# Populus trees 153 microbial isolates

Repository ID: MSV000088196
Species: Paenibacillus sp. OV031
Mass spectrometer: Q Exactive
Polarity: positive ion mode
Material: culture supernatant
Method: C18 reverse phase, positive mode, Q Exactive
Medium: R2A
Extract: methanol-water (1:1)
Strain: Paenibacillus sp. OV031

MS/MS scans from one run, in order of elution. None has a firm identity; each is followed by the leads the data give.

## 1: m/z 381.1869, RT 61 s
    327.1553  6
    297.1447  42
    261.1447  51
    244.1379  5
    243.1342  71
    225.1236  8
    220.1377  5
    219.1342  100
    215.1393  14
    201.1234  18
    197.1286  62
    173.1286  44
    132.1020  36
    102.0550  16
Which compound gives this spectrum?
C15H29N2O9+; most likely C15H28N2O9 as [M+H]+. No structure assigned. Class: Carboxylic acids and derivatives.
Fragment ions: 327.1553 = C15H23N2O6+; 297.1447 = C14H21N2O5+; 261.1447 = C11H21N2O5+; 243.1342 = C11H19N2O4+; 219.1342 = C9H19N2O4+; 215.1393 = C10H19N2O3+; 201.1234 = C9H17N2O3+; 197.1286 = C10H17N2O2+; 173.1286 = C8H17N2O2+; 132.1020 = C6H14NO2+; 102.0550 = C4H8NO2+

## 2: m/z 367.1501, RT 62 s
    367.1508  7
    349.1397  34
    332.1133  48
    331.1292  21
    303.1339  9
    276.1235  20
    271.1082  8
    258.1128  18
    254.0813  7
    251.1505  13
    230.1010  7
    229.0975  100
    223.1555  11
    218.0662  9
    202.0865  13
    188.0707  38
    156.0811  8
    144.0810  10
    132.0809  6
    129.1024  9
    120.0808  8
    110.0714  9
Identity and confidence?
Likely 1-beta-D-Glucopyranosyl-L-tryptophan, NC(Cc1cn(C2OC(CO)C(O)C(O)C2O)c2ccccc12)C(=O)O or a close isomer (C17H22N2O7, [M+H]+).
Fragment ions: 367.1508 = C17H23N2O7+ precursor; 349.1397 = C17H21N2O6+; 332.1133 = C17H18NO6+; 331.1292 = C17H19N2O5+; 303.1339 = C16H19N2O4+; 276.1235 = C15H18NO4+; 271.1082 = C15H15N2O3+; 258.1128 = C15H16NO3+; 254.0813 = C15H12NO3+; 229.0975 = C13H13N2O2+; 218.0662 = C8H12NO6+; 202.0865 = C12H12NO2+; 188.0707 = C11H10NO2+; 156.0811 = C11H10N+; 144.0810 = C10H10N+; 132.0809 = C9H10N+
Possible structures for C17H22N2O7 [M+H]+ (probability): Tryptophan 2-C-mannoside, NC(Cc1c(C2OC(CO)C(O)C(O)C2O)[nH]c2ccccc12)C(=O)O (30%); 1-beta-D-Glucopyranosyl-L-tryptophan, NC(Cc1cn(C2OC(CO)C(O)C(O)C2O)c2ccccc12)C(=O)O (22%); O=C(O)C1Cc2c([nH]c3ccccc23)C(C(O)C(O)C(O)C(O)CO)N1 (3%); none of these (45%)

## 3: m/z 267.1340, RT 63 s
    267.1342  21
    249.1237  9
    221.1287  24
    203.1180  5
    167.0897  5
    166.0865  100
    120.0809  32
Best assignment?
Likely H-Thr-Phe-OH, CC(O)C(N)C(=O)NC(Cc1ccccc1)C(=O)O or a close isomer (C13H18N2O4, [M+H]+). Class: Carboxylic acids and derivatives.
Fragment ions: 267.1342 = C13H19N2O4+ precursor; 249.1237 = C13H17N2O3+; 221.1287 = C12H17N2O2+; 203.1180 = C12H15N2O+; 166.0865 = C9H12NO2+
Possible structures for C13H18N2O4 [M+H]+ (probability): H-Thr-Phe-OH, CC(O)C(N)C(=O)NC(Cc1ccccc1)C(=O)O (85%); none of these (15%)

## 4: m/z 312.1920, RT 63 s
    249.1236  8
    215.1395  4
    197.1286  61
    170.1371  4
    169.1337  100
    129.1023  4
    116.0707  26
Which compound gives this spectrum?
[M+H]+ of C15H25N3O4; a weak lead is Pro-Val-Pro, CC(C)C(NC(=O)C1CCCN1)C(=O)N1CCCC1C(=O)O or something close to it. Class: Carboxylic acids and derivatives.
Fragment ions: 249.1236 = C13H17N2O3+; 215.1395 = C10H19N2O3+; 197.1286 = C10H17N2O2+; 169.1337 = C9H17N2O+; 116.0707 = C5H10NO2+
Possible structures for C15H25N3O4 [M+H]+ (probability): Pro-Val-Pro, CC(C)C(NC(=O)C1CCCN1)C(=O)N1CCCC1C(=O)O (42%); Val-pro-pro, CC(C)C(N)C(=O)N1CCCC1C(=O)N1CCCC1C(=O)O (11%); none of these (47%)

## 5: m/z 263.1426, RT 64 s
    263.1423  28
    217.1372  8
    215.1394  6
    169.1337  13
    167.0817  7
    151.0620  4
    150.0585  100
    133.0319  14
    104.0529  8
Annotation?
[M+H]+ of C11H22N2O3S; a weak lead is H-Ile-Met-OH, CCC(C)C(N)C(=O)NC(CCSC)C(=O)O or something close to it. Class: Carboxylic acids and derivatives.
Fragment ions: 263.1423 = C11H23N2O3S+ precursor; 217.1372 = C10H21N2OS+; 215.1394 = C10H19N2O3+; 169.1337 = C9H17N2O+; 167.0817 = C8H11N2O2+; 150.0585 = C5H12NO2S+; 133.0319 = C5H9O2S+; 104.0529 = C4H10NS+

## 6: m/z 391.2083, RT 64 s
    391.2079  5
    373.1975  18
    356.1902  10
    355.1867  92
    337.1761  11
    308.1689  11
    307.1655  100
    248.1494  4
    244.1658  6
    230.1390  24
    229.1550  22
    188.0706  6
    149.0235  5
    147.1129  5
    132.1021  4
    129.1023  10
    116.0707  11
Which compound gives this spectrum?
Best ion formula, uncertain: C17H31N2O8+.
Fragment ions: 391.2079 = C17H31N2O8+ precursor; 373.1975 = C17H29N2O7+; 355.1867 = C17H27N2O6+; 337.1761 = C17H25N2O5+; 307.1655 = C16H23N2O4+; 248.1494 = C11H22NO5+; 230.1390 = C11H20NO4+; 229.1550 = C11H21N2O3+; 188.0706 = C11H10NO2+; 149.0235 = C8H5O3+; 147.1129 = C6H15N2O2+; 132.1021 = C6H14NO2+; 116.0707 = C5H10NO2+

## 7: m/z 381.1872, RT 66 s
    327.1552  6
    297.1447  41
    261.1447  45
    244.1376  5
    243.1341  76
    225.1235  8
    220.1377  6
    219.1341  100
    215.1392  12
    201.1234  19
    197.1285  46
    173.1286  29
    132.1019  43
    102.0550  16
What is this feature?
C15H29N2O9+; most likely C15H28N2O9 as [M+H]+. No structure assigned. Class: Carboxylic acids and derivatives.
Fragment ions: 327.1552 = C15H23N2O6+; 297.1447 = C14H21N2O5+; 261.1447 = C11H21N2O5+; 243.1341 = C11H19N2O4+; 219.1341 = C9H19N2O4+; 215.1392 = C10H19N2O3+; 201.1234 = C9H17N2O3+; 197.1285 = C10H17N2O2+; 173.1286 = C8H17N2O2+; 132.1019 = C6H14NO2+; 102.0550 = C4H8NO2+

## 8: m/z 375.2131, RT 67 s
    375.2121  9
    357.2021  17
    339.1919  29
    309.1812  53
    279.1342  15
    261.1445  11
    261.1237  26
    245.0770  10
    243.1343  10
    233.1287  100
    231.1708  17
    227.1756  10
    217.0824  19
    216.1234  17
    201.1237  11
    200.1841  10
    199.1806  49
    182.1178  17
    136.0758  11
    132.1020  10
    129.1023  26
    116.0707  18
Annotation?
C17H31N2O7+; most likely C17H30N2O7 as [M+H]+. No structure assigned. A better scan would help confirm this.
Fragment ions: 375.2121 = C17H31N2O7+ precursor; 357.2021 = C17H29N2O6+; 339.1919 = C17H27N2O5+; 309.1812 = C16H25N2O4+; 279.1342 = C14H19N2O4+; 261.1445 = C11H21N2O5+; 261.1237 = C14H17N2O3+; 245.0770 = C9H13N2O6+; 243.1343 = C11H19N2O4+; 231.1708 = C11H23N2O3+; 227.1756 = C12H23N2O2+; 217.0824 = C8H13N2O5+; 216.1234 = C10H18NO4+; 201.1237 = C9H17N2O3+; 199.1806 = C11H23N2O+; 182.1178 = C10H16NO2+; 136.0758 = C8H10NO+; 132.1020 = C6H14NO2+; 116.0707 = C5H10NO2+

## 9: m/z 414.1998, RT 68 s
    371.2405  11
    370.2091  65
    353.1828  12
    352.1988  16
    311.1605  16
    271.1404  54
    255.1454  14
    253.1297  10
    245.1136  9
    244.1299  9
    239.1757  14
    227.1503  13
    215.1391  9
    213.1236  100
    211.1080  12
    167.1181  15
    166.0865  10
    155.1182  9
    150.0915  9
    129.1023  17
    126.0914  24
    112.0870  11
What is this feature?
Mass differences fit CO2 to 370.2091. Low-mass fragments fit 167.1181 C9H15N2O+, 155.1182 C8H15N2O+, 150.0915 C9H12NO+, 126.0914 C7H12NO+, 112.0870 C5H10N3+.

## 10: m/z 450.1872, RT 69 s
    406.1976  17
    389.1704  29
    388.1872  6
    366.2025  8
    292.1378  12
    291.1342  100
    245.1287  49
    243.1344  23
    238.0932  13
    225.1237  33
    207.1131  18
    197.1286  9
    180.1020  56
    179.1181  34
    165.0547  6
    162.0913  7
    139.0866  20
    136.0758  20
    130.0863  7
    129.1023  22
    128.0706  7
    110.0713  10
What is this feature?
Best ion formula, uncertain: C21H28N3O8+.
Fragment ions: 406.1976 = C20H28N3O6+; 389.1704 = C20H25N2O6+; 388.1872 = C20H26N3O5+; 366.2025 = C18H28N3O5+; 291.1342 = C15H19N2O4+; 245.1287 = C14H17N2O2+; 243.1344 = C11H19N2O4+; 238.0932 = C8H16NO7+; 225.1237 = C11H17N2O3+; 207.1131 = C11H15N2O2+; 197.1286 = C10H17N2O2+; 180.1020 = C10H14NO2+; 179.1181 = C10H15N2O+; 165.0547 = C9H9O3+; 162.0913 = C10H12NO+; 139.0866 = C7H11N2O+; 136.0758 = C8H10NO+; 130.0863 = C6H12NO2+; 128.0706 = C6H10NO2+; 110.0713 = C5H8N3+

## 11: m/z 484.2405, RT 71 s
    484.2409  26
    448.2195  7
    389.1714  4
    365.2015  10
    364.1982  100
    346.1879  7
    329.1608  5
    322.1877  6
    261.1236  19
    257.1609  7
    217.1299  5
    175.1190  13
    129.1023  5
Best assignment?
Best ion formula, uncertain: C21H34N5O8+. A better scan would help confirm this.
Fragment ions: 484.2409 = C21H34N5O8+ precursor; 448.2195 = C21H30N5O6+; 389.1714 = C20H25N2O6+; 346.1879 = C17H24N5O3+; 329.1608 = C16H25O7+; 322.1877 = C15H24N5O3+; 261.1236 = C14H17N2O3+; 257.1609 = C11H21N4O3+; 217.1299 = C8H17N4O3+; 175.1190 = C6H15N4O2+

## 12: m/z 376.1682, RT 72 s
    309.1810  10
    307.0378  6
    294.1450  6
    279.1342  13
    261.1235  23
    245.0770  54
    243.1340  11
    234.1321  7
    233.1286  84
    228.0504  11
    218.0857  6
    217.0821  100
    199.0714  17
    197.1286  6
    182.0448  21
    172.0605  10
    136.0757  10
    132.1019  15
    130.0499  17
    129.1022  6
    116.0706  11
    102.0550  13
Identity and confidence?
Low-mass fragments fit 136.0757 C8H10NO+, 132.1019 C6H14NO2+, 130.0499 C5H8NO3+, 116.0706 C5H10NO2+, 102.0550 C4H8NO2+.

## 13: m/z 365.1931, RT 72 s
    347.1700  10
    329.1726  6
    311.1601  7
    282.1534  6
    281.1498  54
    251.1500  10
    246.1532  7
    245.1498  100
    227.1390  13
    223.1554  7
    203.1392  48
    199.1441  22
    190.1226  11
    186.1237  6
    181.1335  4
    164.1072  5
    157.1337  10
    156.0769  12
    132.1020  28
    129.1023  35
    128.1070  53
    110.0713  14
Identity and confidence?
C15H29N2O8+; most likely C15H28N2O8 as [M+H]+. No structure assigned.
Fragment ions: 311.1601 = C15H23N2O5+; 281.1498 = C14H21N2O4+; 251.1500 = C11H23O6+; 245.1498 = C11H21N2O4+; 227.1390 = C11H19N2O3+; 203.1392 = C9H19N2O3+; 199.1441 = C10H19N2O2+; 190.1226 = C12H16NO+; 181.1335 = C10H17N2O+; 164.1072 = C10H14NO+; 157.1337 = C8H17N2O+; 132.1020 = C6H14NO2+; 128.1070 = C7H14NO+

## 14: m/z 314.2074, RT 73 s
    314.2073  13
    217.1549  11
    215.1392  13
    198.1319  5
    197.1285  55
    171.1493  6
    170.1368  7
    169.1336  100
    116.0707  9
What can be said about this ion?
Likely Pro-Val-Val, CC(C)C(NC(=O)C(NC(=O)C1CCCN1)C(C)C)C(=O)O or a close isomer (C15H27N3O4, [M+H]+). Class: Polypeptides.
Fragment ions: 314.2073 = C15H28N3O4+ precursor; 217.1549 = C10H21N2O3+; 215.1392 = C10H19N2O3+; 197.1285 = C10H17N2O2+; 171.1493 = C9H19N2O+; 169.1336 = C9H17N2O+; 116.0707 = C5H10NO2+
Possible structures for C15H27N3O4 [M+H]+ (probability): Pro-Val-Val, CC(C)C(NC(=O)C(NC(=O)C1CCCN1)C(C)C)C(=O)O (77%); none of these (23%)

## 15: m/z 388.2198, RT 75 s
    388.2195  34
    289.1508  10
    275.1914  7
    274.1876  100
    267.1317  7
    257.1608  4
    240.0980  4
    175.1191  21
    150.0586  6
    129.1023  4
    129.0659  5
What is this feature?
C16H30N5O6+; most likely C16H29N5O6 as [M+H]+. No structure assigned.
Fragment ions: 388.2195 = C16H30N5O6+ precursor; 289.1508 = C11H21N4O5+; 274.1876 = C11H24N5O3+; 257.1608 = C11H21N4O3+; 240.0980 = C10H14N3O4+; 175.1191 = C6H15N4O2+; 129.0659 = C5H9N2O2+

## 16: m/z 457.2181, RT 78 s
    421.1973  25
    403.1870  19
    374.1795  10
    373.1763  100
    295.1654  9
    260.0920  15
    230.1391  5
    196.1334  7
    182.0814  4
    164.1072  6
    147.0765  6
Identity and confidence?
C21H33N2O9+; most likely C21H32N2O9 as [M+H]+. No structure assigned.
Fragment ions: 421.1973 = C21H29N2O7+; 403.1870 = C21H27N2O6+; 373.1763 = C20H25N2O5+; 295.1654 = C15H23N2O4+; 230.1391 = C11H20NO4+; 196.1334 = C11H18NO2+; 182.0814 = C9H12NO3+; 164.1072 = C10H14NO+; 147.0765 = C5H11N2O3+

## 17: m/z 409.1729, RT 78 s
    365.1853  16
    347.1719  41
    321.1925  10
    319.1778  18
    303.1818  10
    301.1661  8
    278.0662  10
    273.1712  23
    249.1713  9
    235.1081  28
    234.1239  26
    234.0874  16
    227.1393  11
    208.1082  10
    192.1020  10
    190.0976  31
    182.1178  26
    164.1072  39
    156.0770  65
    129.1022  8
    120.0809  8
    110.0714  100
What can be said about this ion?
Best ion formula, uncertain: C18H25N4O7+. A better scan would help confirm this.
Fragment ions: 347.1719 = C17H23N4O4+; 321.1925 = C16H25N4O3+; 319.1778 = C16H23N4O3+; 303.1818 = C16H23N4O2+; 301.1661 = C16H21N4O2+; 278.0662 = C13H12NO6+; 273.1712 = C15H21N4O+; 249.1713 = C13H21N4O+; 235.1081 = C12H15N2O3+; 234.1239 = C12H16N3O2+; 234.0874 = C11H12N3O3+; 227.1393 = C11H19N2O3+; 208.1082 = C10H14N3O2+; 190.0976 = C10H12N3O+; 182.1178 = C10H16NO2+; 164.1072 = C10H14NO+; 156.0770 = C6H10N3O2+; 110.0714 = C5H8N3+
Possible structures for C18H24N4O7 [M+H]+ (probability): Gln-Asp-Phe, NC(=O)CCC(N)C(=O)NC(CC(=O)O)C(=O)NC(Cc1ccccc1)C(=O)O (39%); none of these (61%)

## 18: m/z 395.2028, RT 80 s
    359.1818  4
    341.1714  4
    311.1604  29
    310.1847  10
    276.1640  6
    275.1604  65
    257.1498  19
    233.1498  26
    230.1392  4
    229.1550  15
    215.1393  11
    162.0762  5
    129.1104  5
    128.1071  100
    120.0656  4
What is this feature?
Best ion formula, uncertain: C16H31N2O9+. Another ion of the same compound would help confirm this.
Fragment ions: 359.1818 = C16H27N2O7+; 341.1714 = C16H25N2O6+; 311.1604 = C15H23N2O5+; 275.1604 = C12H23N2O5+; 257.1498 = C12H21N2O4+; 233.1498 = C10H21N2O4+; 230.1392 = C11H20NO4+; 229.1550 = C11H21N2O3+; 215.1393 = C10H19N2O3+; 162.0762 = C6H12NO4+; 128.1071 = C7H14NO+

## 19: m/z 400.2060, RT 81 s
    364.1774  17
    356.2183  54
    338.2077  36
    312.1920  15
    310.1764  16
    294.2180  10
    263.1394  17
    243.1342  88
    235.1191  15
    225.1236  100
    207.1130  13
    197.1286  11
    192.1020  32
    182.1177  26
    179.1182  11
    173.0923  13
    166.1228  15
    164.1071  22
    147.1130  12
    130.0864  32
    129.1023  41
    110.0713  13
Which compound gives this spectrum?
Low-mass fragments fit 173.0923 C7H13N2O3+, 166.1228 C10H16NO+, 164.1071 C10H14NO+, 147.1130 C6H15N2O2+, 130.0864 C6H12NO2+, 110.0713 C5H8N3+.

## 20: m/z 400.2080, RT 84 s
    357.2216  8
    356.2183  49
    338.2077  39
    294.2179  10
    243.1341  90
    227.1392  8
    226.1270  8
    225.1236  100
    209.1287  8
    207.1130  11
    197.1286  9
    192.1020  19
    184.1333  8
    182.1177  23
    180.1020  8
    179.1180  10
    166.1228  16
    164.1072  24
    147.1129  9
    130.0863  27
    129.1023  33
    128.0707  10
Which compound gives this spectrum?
Best ion formula, uncertain: C18H30N3O7+. Another ion of the same compound would help confirm this.
Fragment ions: 356.2183 = C17H30N3O5+; 338.2077 = C17H28N3O4+; 294.2179 = C16H28N3O2+; 243.1341 = C11H19N2O4+; 227.1392 = C11H19N2O3+; 225.1236 = C11H17N2O3+; 209.1287 = C11H17N2O2+; 207.1130 = C11H15N2O2+; 197.1286 = C10H17N2O2+; 192.1020 = C11H14NO2+; 184.1333 = C10H18NO2+; 182.1177 = C10H16NO2+; 180.1020 = C10H14NO2+; 179.1180 = C10H15N2O+; 166.1228 = C10H16NO+; 164.1072 = C10H14NO+; 147.1129 = C6H15N2O2+; 130.0863 = C6H12NO2+; 128.0707 = C6H10NO2+

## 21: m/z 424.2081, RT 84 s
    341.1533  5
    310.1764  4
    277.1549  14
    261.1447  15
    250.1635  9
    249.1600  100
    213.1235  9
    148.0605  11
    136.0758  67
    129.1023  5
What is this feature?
[M+H]+ of C20H29N3O7; a weak lead is Leu-Tyr-Glu, CC(C)CC(N)C(=O)NC(Cc1ccc(O)cc1)C(=O)NC(CCC(=O)O)C(=O)O or something close to it. Class: Polypeptides.
Fragment ions: 310.1764 = C15H24N3O4+; 277.1549 = C15H21N2O3+; 261.1447 = C11H21N2O5+; 249.1600 = C14H21N2O2+; 213.1235 = C10H17N2O3+; 148.0605 = C5H10NO4+; 136.0758 = C8H10NO+
Possible structures for C20H29N3O7 [M+H]+ (probability): Tyr-Leu-Glu, CC(C)CC(NC(=O)C(N)Cc1ccc(O)cc1)C(=O)NC(CCC(=O)O)C(=O)O (10%); Leu-Tyr-Glu, CC(C)CC(N)C(=O)NC(Cc1ccc(O)cc1)C(=O)NC(CCC(=O)O)C(=O)O (4%); none of these (86%)

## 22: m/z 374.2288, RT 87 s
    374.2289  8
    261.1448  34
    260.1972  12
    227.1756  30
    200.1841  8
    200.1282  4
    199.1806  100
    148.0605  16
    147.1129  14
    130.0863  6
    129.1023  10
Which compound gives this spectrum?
[M+H]+ of C17H31N3O6; a weak lead is Leu-Ile-Glu, CCC(C)C(NC(=O)C(N)CC(C)C)C(=O)NC(CCC(=O)O)C(=O)O or something close to it.
Fragment ions: 374.2289 = C17H32N3O6+ precursor; 261.1448 = C11H21N2O5+; 260.1972 = C12H26N3O3+; 227.1756 = C12H23N2O2+; 200.1282 = C10H18NO3+; 199.1806 = C11H23N2O+; 148.0605 = C5H10NO4+; 147.1129 = C6H15N2O2+; 130.0863 = C6H12NO2+
Possible structures for C17H31N3O6 [M+H]+ (probability): Leu-Leu-Glu, CC(C)CC(N)C(=O)NC(CC(C)C)C(=O)NC(CCC(=O)O)C(=O)O (15%); Ile-Ile-Glu, CCC(C)C(N)C(=O)NC(C(=O)NC(CCC(=O)O)C(=O)O)C(C)CC (6%); Ile-Leu-Glu, CCC(C)C(N)C(=O)NC(CC(C)C)C(=O)NC(CCC(=O)O)C(=O)O (4%); Leu-Ile-Glu, CCC(C)C(NC(=O)C(N)CC(C)C)C(=O)NC(CCC(=O)O)C(=O)O (3%); none of these (72%)
